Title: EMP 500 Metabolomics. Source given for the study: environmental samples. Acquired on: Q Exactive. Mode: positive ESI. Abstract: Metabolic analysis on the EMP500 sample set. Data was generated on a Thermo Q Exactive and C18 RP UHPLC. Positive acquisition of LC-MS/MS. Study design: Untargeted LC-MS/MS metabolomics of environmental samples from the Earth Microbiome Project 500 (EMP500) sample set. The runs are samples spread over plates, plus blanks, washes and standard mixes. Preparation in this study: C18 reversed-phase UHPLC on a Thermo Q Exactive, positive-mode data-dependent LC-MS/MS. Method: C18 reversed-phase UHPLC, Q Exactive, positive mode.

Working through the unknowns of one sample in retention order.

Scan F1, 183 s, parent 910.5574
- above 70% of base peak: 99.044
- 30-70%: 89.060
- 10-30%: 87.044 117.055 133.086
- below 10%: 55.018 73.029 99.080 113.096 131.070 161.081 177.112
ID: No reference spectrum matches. Formula: undetermined. Fragments with one fitting formula: 117.055 C5H9O3+, 89.060 C4H9O2+, 87.044 C4H7O2+, 73.029 C3H5O2+. Commonly read as 89.060 (polyethylene glycol unit), though other structures fit.

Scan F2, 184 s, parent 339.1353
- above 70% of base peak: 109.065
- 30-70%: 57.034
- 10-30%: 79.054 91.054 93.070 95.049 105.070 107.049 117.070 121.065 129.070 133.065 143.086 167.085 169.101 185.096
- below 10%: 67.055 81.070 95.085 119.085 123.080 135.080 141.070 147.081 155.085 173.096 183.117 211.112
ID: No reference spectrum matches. Ranked ion formulas (unconfirmed): C17H24O5P+ 0.17. Fragments with one fitting formula: 169.101 C13H13+, 155.085 C12H11+, 143.086 C11H11+, 141.070 C11H9+, 129.070 C10H9+, 123.080 C8H11O+, 121.065 C8H9O+, 119.085 C9H11+, 117.070 C9H9+, 109.065 C7H9O+, 105.070 C8H9+, 95.085 C7H11+, 95.049 C6H7O+, 93.070 C7H9+, 91.054 C7H7+, 81.070 C6H9+, 79.054 C6H7+, 67.055 C5H7+, 57.034 C3H5O+.

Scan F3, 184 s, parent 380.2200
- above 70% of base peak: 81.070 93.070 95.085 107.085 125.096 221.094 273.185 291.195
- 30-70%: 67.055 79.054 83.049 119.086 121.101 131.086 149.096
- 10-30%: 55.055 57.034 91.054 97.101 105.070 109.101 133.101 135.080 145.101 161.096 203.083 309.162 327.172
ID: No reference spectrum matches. Formula: undetermined. Fragments with one fitting formula: 149.096 C10H13O+, 145.101 C11H13+, 131.086 C10H11+, 125.096 C8H13O+, 121.101 C9H13+, 119.086 C9H11+, 109.101 C8H13+, 107.085 C8H11+, 105.070 C8H9+, 97.101 C7H13+, 95.085 C7H11+, 93.070 C7H9+, 91.054 C7H7+, 83.049 C5H7O+, 81.070 C6H9+, 79.054 C6H7+, 67.055 C5H7+, 57.034 C3H5O+, 55.055 C4H7+. Commonly read as 91.054 (benzyl or tropylium), though other structures fit.

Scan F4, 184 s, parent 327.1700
- above 70% of base peak: 89.060
- 30-70%: 133.086
- 10-30%: 57.034 [C3H5O+] 67.055 [C5H7+] 79.054 [C6H7+] 81.070 [C6H9+] 91.054 [C7H7+] 93.070 [C7H9+] 95.085 [C7H11+] 105.070 [C8H9+] 107.085 [C8H11+] 119.086 [C9H11+] 121.101 [C9H13+] 131.085 [C10H11+] 133.101 135.080 [C9H11O+] 145.101 [C11H13+] 161.096 [C11H13O+] 177.112 273.184 [C18H25O2+ (loss of H3ClO)] 291.195 [C18H27O3+ (loss of HCl)] 327.171 [precursor]
- below 10%: 83.049 [C5H7O+] 109.101 [C8H13+] 117.070 [C9H9+] 147.080 [C10H11O+] 149.096 [C10H13O+] 171.116 [C13H15+]
ID: Ion formula probably C18H28ClO3+.

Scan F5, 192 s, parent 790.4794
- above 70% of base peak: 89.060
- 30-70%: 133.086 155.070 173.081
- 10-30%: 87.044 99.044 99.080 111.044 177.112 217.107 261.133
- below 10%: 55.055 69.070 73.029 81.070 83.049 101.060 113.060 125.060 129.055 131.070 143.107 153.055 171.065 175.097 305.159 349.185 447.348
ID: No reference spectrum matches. Formula: undetermined. Fragments with one fitting formula: 155.070 C8H11O3+, 143.107 C8H15O2+, 131.070 C6H11O3+, 129.055 C6H9O3+, 113.060 C6H9O2+, 101.060 C5H9O2+, 99.080 C6H11O+, 99.044 C5H7O2+, 89.060 C4H9O2+, 87.044 C4H7O2+, 81.070 C6H9+, 73.029 C3H5O2+. Commonly read as 89.060 (polyethylene glycol unit), though other structures fit.

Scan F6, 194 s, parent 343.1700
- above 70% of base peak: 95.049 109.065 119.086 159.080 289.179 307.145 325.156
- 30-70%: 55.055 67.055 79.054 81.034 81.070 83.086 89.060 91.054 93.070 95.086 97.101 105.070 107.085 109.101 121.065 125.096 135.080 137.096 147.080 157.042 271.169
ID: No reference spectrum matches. Formula: undetermined. Fragments with one fitting formula: 137.096 C9H13O+, 125.096 C8H13O+, 119.086 C9H11+, 109.101 C8H13+, 109.065 C7H9O+, 107.085 C8H11+, 105.070 C8H9+, 97.101 C7H13+, 95.086 C7H11+, 95.049 C6H7O+, 93.070 C7H9+, 91.054 C7H7+, 89.060 C4H9O2+, 83.086 C6H11+, 81.070 C6H9+, 81.034 C5H5O+, 79.054 C6H7+, 67.055 C5H7+, 55.055 C4H7+. Commonly read as 91.054 (benzyl or tropylium), 89.060 (polyethylene glycol unit), though other structures fit.

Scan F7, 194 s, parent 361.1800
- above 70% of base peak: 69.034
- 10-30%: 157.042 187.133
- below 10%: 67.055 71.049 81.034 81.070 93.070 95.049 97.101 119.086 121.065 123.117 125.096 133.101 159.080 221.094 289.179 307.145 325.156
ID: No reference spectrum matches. Formula: undetermined. Fragments with one fitting formula: 81.034 C5H5O+, 69.034 C4H5O+.

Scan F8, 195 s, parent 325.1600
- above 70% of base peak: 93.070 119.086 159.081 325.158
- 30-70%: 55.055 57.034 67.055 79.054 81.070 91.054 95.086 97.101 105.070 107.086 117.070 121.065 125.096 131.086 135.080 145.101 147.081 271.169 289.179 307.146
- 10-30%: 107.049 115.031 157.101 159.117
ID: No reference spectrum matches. Ranked ion formulas (unconfirmed): C24H21O+ 0.28. Fragments with one fitting formula: 159.117 C12H15+, 157.101 C12H13+, 145.101 C11H13+, 135.080 C9H11O+, 131.086 C10H11+, 125.096 C8H13O+, 121.065 C8H9O+, 119.086 C9H11+, 117.070 C9H9+, 107.086 C8H11+, 107.049 C7H7O+, 105.070 C8H9+, 97.101 C7H13+, 95.086 C7H11+, 93.070 C7H9+, 91.054 C7H7+, 81.070 C6H9+, 79.054 C6H7+, 67.055 C5H7+, 57.034 C3H5O+, 55.055 C4H7+. Commonly read as 91.054 (benzyl or tropylium), though other structures fit.
